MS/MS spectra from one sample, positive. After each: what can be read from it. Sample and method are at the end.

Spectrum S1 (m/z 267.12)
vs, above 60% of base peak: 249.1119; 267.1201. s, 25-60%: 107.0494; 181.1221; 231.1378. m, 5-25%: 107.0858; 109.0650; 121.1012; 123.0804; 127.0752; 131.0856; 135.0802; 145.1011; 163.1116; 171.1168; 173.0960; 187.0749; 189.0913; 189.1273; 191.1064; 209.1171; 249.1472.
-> By mass alone: 131.0856 C10H11+, 127.0752 C7H11O2+, 123.0804 C8H11O+, 121.1012 C9H13+, 109.0650 C7H9O+, 107.0858 C8H11+. tR 172 s.

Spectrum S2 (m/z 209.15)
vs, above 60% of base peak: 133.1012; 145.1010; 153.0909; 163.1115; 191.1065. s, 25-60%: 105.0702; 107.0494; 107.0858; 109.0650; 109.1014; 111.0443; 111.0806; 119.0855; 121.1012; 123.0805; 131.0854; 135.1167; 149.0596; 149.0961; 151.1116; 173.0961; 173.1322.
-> Unknown. tR 172 s.

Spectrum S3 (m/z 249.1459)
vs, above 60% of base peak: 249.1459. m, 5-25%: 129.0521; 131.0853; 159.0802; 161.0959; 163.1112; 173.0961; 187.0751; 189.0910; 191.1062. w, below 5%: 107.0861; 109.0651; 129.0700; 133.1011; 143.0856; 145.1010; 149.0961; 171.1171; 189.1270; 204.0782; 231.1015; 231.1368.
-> By mass alone: 109.0651 C7H9O+, 107.0861 C8H11+. tR 174 s.

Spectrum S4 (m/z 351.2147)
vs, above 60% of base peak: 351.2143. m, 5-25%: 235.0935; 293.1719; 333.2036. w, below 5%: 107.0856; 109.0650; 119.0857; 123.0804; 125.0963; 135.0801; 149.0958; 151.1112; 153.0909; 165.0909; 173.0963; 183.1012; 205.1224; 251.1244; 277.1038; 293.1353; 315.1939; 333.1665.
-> By mass alone: 149.0958 C10H13O+, 125.0963 C8H13O+, 123.0804 C8H11O+, 119.0857 C9H11+, 109.0650 C7H9O+, 107.0856 C8H11+. tR 175 s.

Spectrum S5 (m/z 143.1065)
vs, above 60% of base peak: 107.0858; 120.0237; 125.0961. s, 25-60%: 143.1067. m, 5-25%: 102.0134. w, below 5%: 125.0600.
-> By mass alone: 125.0961 C8H13O+. tR 177 s.

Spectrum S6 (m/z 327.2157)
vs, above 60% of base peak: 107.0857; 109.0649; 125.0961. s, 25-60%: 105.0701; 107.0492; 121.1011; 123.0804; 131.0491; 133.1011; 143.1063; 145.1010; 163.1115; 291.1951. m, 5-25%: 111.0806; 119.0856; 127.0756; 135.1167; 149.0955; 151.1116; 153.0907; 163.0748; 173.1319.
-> By mass alone: 163.1115 C11H15O+, 151.1116 C10H15O+, 145.1010 C11H13+, 135.1167 C10H15+, 133.1011 C10H13+, 127.0756 C7H11O2+, 125.0961 C8H13O+, 123.0804 C8H11O+, 121.1011 C9H13+, 119.0856 C9H11+, 111.0806 C7H11O+, 109.0649 C7H9O+, 107.0857 C8H11+, 107.0492 C7H7O+, 105.0701 C8H9+. tR 179 s.

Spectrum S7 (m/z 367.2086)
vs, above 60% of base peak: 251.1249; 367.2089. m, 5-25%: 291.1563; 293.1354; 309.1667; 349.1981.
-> Unknown. tR 180 s.

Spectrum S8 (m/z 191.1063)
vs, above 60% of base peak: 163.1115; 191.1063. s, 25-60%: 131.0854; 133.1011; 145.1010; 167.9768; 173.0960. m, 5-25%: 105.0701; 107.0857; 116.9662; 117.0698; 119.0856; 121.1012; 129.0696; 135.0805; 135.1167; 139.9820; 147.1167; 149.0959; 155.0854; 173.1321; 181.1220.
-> By mass alone: 163.1115 C11H15O+, 149.0959 C10H13O+, 147.1167 C11H15+, 145.1010 C11H13+, 135.1167 C10H15+, 135.0805 C9H11O+, 133.1011 C10H13+, 131.0854 C10H11+, 129.0696 C10H9+, 121.1012 C9H13+, 119.0856 C9H11+, 117.0698 C9H9+, 107.0857 C8H11+, 105.0701 C8H9+. tR 180 s.

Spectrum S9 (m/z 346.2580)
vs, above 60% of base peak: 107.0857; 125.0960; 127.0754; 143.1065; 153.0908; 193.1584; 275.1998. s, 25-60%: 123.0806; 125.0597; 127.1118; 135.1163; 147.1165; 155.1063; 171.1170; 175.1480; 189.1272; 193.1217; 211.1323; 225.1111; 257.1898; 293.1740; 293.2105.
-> By mass alone: 171.1170 C13H15+, 143.1065 C8H15O2+, 135.1163 C10H15+, 127.1118 C8H15O+, 127.0754 C7H11O2+, 125.0960 C8H13O+, 125.0597 C7H9O2+, 123.0806 C8H11O+, 107.0857 C8H11+. tR 182 s.

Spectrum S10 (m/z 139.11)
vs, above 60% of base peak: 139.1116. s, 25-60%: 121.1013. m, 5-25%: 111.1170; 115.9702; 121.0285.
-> By mass alone: 121.1013 C9H13+, 111.1170 C8H15+. tR 187 s.

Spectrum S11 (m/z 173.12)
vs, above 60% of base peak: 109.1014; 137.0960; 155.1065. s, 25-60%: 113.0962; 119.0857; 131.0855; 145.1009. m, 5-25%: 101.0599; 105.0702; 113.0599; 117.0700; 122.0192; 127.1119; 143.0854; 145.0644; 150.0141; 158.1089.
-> By mass alone: 145.1009 C11H13+, 143.0854 C11H11+, 131.0855 C10H11+, 119.0857 C9H11+, 117.0700 C9H9+, 105.0702 C8H9+. tR 187 s.

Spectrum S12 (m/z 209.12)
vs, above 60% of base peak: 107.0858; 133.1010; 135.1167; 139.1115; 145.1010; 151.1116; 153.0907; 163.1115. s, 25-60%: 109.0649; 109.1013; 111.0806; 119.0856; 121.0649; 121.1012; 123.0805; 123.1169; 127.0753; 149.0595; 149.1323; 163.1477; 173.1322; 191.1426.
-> Not annotated. tR 187 s.

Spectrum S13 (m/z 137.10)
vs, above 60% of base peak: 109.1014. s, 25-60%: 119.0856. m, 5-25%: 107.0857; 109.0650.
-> Unknown. tR 188 s.

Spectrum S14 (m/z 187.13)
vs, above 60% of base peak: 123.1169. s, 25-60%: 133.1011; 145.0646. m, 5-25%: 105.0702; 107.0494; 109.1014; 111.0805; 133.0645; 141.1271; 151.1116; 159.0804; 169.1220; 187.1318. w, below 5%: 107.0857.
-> By mass alone: 111.0805 C7H11O+. tR 188 s.

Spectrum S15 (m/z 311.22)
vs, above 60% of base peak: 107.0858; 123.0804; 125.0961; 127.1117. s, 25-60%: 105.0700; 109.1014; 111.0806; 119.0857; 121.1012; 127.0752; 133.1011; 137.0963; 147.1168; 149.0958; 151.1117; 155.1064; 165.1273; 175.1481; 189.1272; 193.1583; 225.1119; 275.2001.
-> By mass alone: 165.1273 C11H17O+, 155.1064 C9H15O2+, 151.1117 C10H15O+, 149.0958 C10H13O+, 147.1168 C11H15+, 137.0963 C9H13O+, 133.1011 C10H13+, 127.1117 C8H15O+, 127.0752 C7H11O2+, 125.0961 C8H13O+, 123.0804 C8H11O+, 121.1012 C9H13+, 119.0857 C9H11+, 111.0806 C7H11O+, 109.1014 C8H13+, 107.0858 C8H11+, 105.0700 C8H9+. tR 188 s.

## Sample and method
Organisms in the study include: Homo sapiens, Felis catus
Mass spectrometer: qExactive
Method: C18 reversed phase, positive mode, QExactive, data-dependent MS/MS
Extract: 70% methanol swab extract
Dataset: Fermentation Festival Samples GNPS
Keywords: Fermentation
